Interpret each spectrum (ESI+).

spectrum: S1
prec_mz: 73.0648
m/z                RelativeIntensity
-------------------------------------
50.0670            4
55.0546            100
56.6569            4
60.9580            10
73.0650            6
Ion C4H9O+, likely [M+H]+ of C4H8O; structure open. RT = 372 s.
Ranked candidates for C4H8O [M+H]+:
35% 2-methylpropanal, CC(C)C=O
17% Butanone, CCC(C)=O
11% Butanal, CCCC=O
37% not listed
Peaks:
55.0546: C4H7+ (loss of H2O)
73.0650: C4H9O+ (precursor)

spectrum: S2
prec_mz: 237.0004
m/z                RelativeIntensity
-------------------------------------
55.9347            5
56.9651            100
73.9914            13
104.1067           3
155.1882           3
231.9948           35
Probably not a sample metabolite as such: calcium adduct ion, CaC8H9N2O2S+. RT = 373 s

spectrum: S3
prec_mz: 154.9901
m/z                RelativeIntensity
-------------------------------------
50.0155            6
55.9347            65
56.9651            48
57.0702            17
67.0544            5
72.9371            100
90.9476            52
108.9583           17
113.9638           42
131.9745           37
Reads as inorganic or metal-containing ion. RT = 374 s

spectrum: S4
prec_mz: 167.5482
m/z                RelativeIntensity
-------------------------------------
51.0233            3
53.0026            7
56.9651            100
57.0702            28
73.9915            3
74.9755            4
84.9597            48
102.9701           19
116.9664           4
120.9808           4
Reads as inorganic or metal-containing ion. RT = 374 s

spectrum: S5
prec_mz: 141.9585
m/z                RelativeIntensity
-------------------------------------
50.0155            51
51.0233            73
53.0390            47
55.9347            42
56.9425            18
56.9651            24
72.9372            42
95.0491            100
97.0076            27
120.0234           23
Probably not a sample metabolite as such: iron adduct ion, FeC3H4NO2+. RT = 375 s

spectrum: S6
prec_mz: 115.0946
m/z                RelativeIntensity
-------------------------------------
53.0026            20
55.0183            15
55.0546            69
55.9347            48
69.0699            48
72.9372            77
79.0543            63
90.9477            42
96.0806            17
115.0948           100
The ion is C6H12NO+. The selected precursor is its M+1 isotope peak. RT = 375 s

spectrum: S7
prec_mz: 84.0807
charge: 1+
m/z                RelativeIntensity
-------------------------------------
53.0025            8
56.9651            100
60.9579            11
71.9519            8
The ion is C5H10N+. This scan alone may not settle the call. Some main peaks are unassigned, so the spectrum may be mixed. RT = 376 s

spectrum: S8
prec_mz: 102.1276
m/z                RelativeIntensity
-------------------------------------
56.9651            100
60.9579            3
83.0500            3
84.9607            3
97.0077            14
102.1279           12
Ion formula probably C6H16N+. Some main peaks are unassigned, so the spectrum may be mixed. RT = 376 s

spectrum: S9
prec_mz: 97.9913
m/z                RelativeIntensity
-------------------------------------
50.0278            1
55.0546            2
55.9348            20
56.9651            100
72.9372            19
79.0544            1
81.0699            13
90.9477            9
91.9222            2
Reads as inorganic or metal-containing ion. RT = 376 s

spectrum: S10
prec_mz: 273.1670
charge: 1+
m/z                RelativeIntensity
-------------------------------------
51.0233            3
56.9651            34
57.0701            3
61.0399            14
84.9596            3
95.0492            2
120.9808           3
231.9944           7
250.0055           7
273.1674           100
The ion is C12H26NaO5+. Another ion of the same compound would help confirm this. RT = 377 s

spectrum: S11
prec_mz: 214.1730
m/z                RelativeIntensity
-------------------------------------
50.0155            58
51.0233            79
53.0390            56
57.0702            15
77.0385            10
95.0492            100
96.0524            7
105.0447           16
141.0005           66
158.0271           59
Unassigned. RT = 377 s

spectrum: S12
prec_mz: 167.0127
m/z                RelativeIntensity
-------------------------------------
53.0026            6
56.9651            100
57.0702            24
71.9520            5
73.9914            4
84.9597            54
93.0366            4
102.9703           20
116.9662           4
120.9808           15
Reads as inorganic or metal-containing ion. RT = 378 s

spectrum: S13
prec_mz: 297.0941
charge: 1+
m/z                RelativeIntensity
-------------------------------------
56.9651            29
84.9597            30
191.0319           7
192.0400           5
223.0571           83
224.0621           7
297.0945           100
Ion formula probably C12H18NaO7+. RT = 378 s.
Peaks:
191.0319: C8H8NaO4+ (loss of C4H10O3)
223.0571: C9H12NaO5+ (loss of C3H6O2)
297.0945: C12H18NaO7+ (precursor)

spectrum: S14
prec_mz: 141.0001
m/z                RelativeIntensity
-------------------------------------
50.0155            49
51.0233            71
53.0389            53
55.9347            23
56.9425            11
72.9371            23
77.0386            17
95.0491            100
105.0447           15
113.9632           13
The ion is C6H5O2S+. Some main peaks are unassigned, so the spectrum may be mixed. RT = 380 s

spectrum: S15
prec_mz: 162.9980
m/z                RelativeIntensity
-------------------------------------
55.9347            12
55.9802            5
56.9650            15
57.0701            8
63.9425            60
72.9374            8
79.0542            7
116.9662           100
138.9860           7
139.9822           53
Reads as inorganic or metal-containing ion. RT = 382 s

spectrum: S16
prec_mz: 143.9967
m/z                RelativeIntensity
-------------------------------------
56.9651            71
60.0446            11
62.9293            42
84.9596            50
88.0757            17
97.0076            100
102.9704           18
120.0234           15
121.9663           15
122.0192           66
Reads as inorganic or metal-containing ion. This scan alone may not settle the call. RT = 383 s

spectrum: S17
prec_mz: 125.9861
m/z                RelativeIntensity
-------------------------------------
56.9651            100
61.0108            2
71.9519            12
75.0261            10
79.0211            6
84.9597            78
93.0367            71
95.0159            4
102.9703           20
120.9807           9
Reads as inorganic or metal-containing ion. RT = 384 s

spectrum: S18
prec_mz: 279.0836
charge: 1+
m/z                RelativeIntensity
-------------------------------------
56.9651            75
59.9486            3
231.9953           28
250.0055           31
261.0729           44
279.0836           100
Probably not a sample metabolite as such: calcium adduct ion, CaC12H19N2OS+. RT = 384 s

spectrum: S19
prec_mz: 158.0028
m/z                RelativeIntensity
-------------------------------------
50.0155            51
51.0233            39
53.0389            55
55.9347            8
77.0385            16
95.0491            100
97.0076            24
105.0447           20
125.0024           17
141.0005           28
Not annotated. RT = 387 s

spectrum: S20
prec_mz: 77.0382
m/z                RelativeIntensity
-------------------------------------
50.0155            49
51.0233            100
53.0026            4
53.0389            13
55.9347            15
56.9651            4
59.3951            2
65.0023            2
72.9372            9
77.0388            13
[M+H-H2O]+ of C6H6O; best candidate, uncertain: Phenol, Oc1ccccc1. RT = 387 s.
Ranked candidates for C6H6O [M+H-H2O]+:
68% Phenol, Oc1ccccc1
32% not listed
Peaks:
50.0155: C4H2+•
51.0233: C4H3+ (loss of C2H2)
77.0388: C6H5+ (precursor)

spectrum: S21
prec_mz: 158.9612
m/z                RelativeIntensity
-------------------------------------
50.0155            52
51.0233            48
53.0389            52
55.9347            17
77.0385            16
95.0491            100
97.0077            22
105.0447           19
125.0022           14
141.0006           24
Unknown. RT = 387 s

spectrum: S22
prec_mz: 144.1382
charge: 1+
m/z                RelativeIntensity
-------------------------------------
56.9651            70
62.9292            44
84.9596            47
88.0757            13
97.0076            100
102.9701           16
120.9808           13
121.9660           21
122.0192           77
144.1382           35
The ion is C8H18NO+. This scan alone may not settle the call. Some main peaks are unassigned, so the spectrum may be mixed. RT = 389 s

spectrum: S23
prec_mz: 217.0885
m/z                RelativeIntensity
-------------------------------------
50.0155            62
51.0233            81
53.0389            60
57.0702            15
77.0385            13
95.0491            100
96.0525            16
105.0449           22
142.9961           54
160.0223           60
By mass alone: 95.0491 C6H7O+, 57.0702 C4H9+, 53.0389 C4H5+, 51.0233 C4H3+. Ranked ion formulas (unconfirmed): C10H17O3S+, score 0.11. RT = 390 s

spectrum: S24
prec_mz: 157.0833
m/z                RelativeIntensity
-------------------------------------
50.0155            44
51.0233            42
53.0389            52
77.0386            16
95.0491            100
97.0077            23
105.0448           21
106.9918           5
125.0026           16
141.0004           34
Ion formula probably C6H14NaO3+. This spectrum alone may not be enough to confirm it. RT = 390 s

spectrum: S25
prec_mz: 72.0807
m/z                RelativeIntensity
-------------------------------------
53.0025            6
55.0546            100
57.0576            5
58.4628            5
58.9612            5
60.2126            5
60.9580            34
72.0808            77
The ion is C4H10N+. RT = 391 s.
Peaks:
55.0546: C4H7+ (loss of NH3)
72.0808: C4H10N+ (precursor)

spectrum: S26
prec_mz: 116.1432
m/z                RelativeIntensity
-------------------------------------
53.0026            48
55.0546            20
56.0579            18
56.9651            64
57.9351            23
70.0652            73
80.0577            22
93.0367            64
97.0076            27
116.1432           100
No annotation. RT = 392 s

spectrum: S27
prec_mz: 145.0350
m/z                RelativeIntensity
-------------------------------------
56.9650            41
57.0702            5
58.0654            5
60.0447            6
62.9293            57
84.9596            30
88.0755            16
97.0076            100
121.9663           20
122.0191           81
No annotation. RT = 392 s

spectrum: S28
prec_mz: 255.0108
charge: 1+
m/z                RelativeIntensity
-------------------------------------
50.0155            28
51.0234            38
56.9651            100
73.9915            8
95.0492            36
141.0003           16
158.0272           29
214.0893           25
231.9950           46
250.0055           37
By mass alone: 51.0234 C4H3+. RT = 392 s

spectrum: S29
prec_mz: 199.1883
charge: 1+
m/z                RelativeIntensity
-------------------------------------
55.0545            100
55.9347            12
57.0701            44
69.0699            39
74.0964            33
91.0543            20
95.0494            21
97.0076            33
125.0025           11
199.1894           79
By mass alone: 74.0964 C4H12N+. RT = 393 s

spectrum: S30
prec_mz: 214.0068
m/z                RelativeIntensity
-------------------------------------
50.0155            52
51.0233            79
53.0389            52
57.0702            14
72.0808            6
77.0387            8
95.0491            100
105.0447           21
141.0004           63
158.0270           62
Not annotated. RT = 393 s

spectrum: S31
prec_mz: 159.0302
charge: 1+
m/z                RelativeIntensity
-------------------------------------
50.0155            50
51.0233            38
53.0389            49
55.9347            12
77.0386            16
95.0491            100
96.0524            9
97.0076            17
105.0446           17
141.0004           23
The ion is C6H8NO2S+. The selected precursor is its M+1 isotope peak. RT = 394 s

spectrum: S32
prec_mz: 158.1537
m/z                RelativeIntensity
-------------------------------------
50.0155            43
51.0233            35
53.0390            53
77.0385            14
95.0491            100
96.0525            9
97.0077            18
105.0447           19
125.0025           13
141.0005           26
Ion formula probably C9H20NO+. This spectrum alone may not be enough to confirm it. Some main peaks are unassigned, so the spectrum may be mixed. RT = 395 s

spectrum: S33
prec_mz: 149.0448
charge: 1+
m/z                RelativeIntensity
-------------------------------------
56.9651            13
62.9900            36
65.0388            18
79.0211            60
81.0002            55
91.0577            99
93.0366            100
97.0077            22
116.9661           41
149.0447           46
Ion formula probably C6H5N4O+. Another ion of the same compound would help confirm this. Some main peaks are unassigned, so the spectrum may be mixed. RT = 396 s

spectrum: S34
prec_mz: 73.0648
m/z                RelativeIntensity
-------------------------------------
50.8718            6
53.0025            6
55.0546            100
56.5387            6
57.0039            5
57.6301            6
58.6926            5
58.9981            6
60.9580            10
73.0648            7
Ion C4H9O+, likely [M+H]+ of C4H8O; structure open. Class: Organooxygen compounds. RT = 396 s.
Ranked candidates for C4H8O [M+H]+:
31% 2-methylpropanal, CC(C)C=O
10% Butanone, CCC(C)=O
8% 3-Buten-1-ol, C=CCCO
6% Cyclobutanol, OC1CCC1
45% not listed
Peaks:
55.0546: C4H7+ (loss of H2O)
73.0648: C4H9O+ (precursor)

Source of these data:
Source: Homo sapiens
Acquired on: Q Exactive
This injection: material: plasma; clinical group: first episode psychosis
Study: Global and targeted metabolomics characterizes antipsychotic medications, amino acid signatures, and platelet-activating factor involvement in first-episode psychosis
